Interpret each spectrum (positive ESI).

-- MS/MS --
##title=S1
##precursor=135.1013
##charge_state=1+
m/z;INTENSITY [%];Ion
73.0653;100;C4H9O+ (piece *CCOCC)
89.0600;21;C4H9O2+ loss of C2H6O
59.0498;6;C3H7O+ loss of C3H8O2
107.0493;5;
[M+H]+ of C6H14O3, probably 2-(2-Ethoxyethoxy)ethanol, CCOCCOCCO. Observed at 8.2 min.
Ranked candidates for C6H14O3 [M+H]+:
  80% 2-(2-Ethoxyethoxy)ethanol, CCOCCOCCO
  20% something else

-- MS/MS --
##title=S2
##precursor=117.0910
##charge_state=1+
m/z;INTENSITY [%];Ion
59.0499;100;C3H7O+ loss of C3H6O
89.0602;62;C4H9O2+ loss of C2H4
89.0793;50;
117.0909;35;C6H13O2+ precursor
58.0657;30;
75.0263;30;
100.1123;29;
73.0651;16;C4H9O+ loss of C2H4O
72.0813;16;
71.0496;15;C4H7O+ loss of C2H6O
72.0446;14;
59.0736;13;
88.0761;9;
99.0438;9;
72.9160;8;
106.8695;8;
93.0369;8;
115.0545;7;
Tentative composition C6H13O2+. Observed at 8.2 min.

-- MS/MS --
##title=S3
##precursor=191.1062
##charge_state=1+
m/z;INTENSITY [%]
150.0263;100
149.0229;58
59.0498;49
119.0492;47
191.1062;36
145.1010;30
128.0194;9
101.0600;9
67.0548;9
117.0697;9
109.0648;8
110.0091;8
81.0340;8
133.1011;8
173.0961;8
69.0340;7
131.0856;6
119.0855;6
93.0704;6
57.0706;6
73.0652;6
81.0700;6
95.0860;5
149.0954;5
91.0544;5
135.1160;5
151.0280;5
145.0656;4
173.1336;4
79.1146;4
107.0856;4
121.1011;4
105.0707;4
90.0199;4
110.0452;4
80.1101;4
Ion formula C12H15O2+; adduct and structure open. Observed at 8.2 min.

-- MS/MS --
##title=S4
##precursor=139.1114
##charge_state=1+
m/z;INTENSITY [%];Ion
56.9655;100;
83.0496;71;C5H7O+ loss of C4H8
93.0702;67;C7H9+ loss of C2H6O
139.1117;54;C9H15O+ precursor
121.1011;41;C9H13+ loss of H2O
69.0705;31;C5H9+ loss of C4H6O
79.0546;21;C6H7+ loss of C3H8O
81.0703;21;C6H9+ loss of C3H6O
116.9720;20;
97.0650;19;C6H9O+ loss of C3H6
95.0859;17;C7H11+ loss of C2H4O
121.0286;11;
98.9615;9;
98.9844;8;
69.0339;7;C4H5O+ loss of C5H10
91.0545;6;C7H7+ loss of C2H8O
95.0497;6;C6H7O+ loss of C3H8
67.0548;5;C5H7+ loss of C4H8O
76.0178;4;
97.9914;4;
121.0397;4;
111.0806;4;
106.1417;4;
90.0208;4;
130.9301;3;
Ion formula C9H15O+; adduct and structure open. Observed at 8.3 min.

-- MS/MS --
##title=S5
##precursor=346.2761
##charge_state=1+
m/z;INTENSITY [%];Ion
75.0266;100;C3H7S+
304.2294;75;C16H34NO2S+ loss of C3H6
286.2185;57;C16H32NOS+ loss of C3H8O
93.0369;36;C3H9OS+
117.0731;26;C6H13S+
275.2010;12;
125.0961;9;C8H13O+
287.2215;8;
305.2321;8;
193.1583;8;
98.9844;7;
107.0857;4;C8H11+
133.1009;4;C10H13+
211.1694;4;C13H23O2+ loss of C6H17NS
109.1015;4;
127.1117;4;
293.2094;4;
175.1478;3;
155.1063;3;
Tentative composition C19H40NO2S+. This scan alone may not settle the call. Observed at 8.3 min.

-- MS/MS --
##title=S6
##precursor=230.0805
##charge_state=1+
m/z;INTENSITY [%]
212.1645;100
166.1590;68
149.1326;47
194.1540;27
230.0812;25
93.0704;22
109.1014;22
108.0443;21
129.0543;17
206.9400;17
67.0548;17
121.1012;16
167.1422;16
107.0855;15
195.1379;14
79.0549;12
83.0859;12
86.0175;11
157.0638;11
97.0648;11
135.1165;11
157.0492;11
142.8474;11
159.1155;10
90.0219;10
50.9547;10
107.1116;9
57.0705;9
Ion formula C13H12NO3+; adduct and structure open. This scan alone may not settle the call. Much of the strong signal is not assigned to this ion. Observed at 8.3 min.

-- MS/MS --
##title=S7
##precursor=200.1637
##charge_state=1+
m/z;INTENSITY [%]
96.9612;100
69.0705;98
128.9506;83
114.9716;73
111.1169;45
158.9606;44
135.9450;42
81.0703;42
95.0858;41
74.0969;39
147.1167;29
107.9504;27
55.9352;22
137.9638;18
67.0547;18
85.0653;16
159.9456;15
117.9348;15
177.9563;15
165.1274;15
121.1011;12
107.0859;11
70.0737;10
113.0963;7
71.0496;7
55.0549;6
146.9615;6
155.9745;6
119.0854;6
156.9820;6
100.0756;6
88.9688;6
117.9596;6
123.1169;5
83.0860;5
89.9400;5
Ion formula C11H22NO2+; adduct and structure open. This scan alone may not settle the call. Much of the strong signal is not assigned to this ion. Observed at 8.3 min.

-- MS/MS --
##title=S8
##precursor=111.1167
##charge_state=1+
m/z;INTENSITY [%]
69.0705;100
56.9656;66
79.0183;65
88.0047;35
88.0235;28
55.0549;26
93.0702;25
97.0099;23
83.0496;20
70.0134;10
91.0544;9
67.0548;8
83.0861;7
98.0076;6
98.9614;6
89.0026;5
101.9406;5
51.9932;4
Ion formula C8H15+; adduct and structure open. This scan alone may not settle the call. Much of the strong signal is not assigned to this ion. Observed at 8.3 min.

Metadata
The study covers: Bacteria, Fungi
MS platform: Q Exactive Plus
Sample: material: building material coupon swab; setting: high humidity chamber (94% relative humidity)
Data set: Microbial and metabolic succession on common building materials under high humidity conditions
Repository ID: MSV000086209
